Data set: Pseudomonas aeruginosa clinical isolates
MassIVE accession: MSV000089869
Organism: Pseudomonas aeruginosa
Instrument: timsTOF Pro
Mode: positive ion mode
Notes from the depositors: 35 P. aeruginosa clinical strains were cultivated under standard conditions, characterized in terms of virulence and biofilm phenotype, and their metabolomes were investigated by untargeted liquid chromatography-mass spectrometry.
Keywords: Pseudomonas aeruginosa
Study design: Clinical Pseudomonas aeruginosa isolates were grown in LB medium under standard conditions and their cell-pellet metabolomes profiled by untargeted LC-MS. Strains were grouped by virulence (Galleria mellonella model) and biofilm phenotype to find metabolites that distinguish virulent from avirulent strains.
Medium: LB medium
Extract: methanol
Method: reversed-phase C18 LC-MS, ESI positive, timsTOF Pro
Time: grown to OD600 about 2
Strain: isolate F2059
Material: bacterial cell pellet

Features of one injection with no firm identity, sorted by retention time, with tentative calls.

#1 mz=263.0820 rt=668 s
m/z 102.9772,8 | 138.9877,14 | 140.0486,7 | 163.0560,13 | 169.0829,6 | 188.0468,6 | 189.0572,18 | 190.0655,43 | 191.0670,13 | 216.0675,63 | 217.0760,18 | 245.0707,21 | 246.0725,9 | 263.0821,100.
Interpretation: Ion C16H11N2O2+, likely [M+H]+ of C16H10N2O2; structure open. This scan alone may not settle the call.
Peak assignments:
190.0655 C14H8N+ loss of C2H3NO2
216.0675 C15H8N2+•
217.0760 C15H9N2+ loss of CH2O2
245.0707 C16H9N2O+ loss of H2O
263.0821 precursor
Structure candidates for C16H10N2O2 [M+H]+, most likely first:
OC=c1cc(O)c2nccc3c4ccccc4nc1c23 (8%)
Irrepairzepine, O=c1ccc2[nH]ccc3c4ccccc4nc(O)c1c23 (6%)
not listed (86%)

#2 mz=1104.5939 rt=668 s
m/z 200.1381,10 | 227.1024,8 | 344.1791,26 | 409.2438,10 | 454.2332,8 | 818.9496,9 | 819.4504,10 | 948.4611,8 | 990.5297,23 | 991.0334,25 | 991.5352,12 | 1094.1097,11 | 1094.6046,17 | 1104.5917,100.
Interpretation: No formula scored well. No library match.

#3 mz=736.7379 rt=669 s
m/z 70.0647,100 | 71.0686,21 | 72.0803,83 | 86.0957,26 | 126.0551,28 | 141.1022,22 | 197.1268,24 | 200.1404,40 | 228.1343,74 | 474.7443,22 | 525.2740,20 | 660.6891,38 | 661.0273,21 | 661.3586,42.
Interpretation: Fragments with one fitting formula: 126.0551 C6H8NO2+, 72.0803 C4H10N+, 70.0647 C4H8N+. No formula scored well. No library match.

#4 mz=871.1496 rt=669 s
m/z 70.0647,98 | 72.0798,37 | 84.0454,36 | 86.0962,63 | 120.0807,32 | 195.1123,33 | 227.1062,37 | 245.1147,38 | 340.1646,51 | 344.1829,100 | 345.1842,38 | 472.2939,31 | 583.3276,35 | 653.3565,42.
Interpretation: Fragments with one fitting formula: 120.0807 C8H10N+, 86.0962 C5H12N+, 70.0647 C4H8N+. No formula scored well. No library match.

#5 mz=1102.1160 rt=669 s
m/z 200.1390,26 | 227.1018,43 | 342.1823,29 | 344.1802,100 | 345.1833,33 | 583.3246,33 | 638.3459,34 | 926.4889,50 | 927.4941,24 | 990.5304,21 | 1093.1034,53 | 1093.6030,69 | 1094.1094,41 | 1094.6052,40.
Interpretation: No formula scored well. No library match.

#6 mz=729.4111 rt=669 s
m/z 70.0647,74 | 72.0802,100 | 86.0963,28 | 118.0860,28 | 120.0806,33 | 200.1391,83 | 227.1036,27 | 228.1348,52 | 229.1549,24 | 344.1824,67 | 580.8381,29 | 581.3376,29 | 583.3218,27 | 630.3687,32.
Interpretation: Fragments with one fitting formula: 120.0806 C8H10N+, 118.0860 C5H12NO2+, 86.0963 C5H12N+, 72.0802 C4H10N+, 70.0647 C4H8N+. No formula scored well. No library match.

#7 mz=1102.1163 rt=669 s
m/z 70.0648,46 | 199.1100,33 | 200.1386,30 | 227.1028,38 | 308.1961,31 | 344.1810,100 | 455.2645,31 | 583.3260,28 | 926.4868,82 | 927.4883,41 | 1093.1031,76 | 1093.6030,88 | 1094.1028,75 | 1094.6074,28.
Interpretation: Fragments with one fitting formula: 70.0648 C4H8N+. No formula scored well. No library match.

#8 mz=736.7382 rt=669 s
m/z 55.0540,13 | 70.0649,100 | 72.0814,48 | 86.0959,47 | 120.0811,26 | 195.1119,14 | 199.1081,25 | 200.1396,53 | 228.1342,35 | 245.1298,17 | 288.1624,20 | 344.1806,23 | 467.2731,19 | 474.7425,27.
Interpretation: Fragments with one fitting formula: 120.0811 C8H10N+, 86.0959 C5H12N+, 72.0814 C4H10N+, 70.0649 C4H8N+, 55.0540 C4H7+. No formula scored well. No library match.
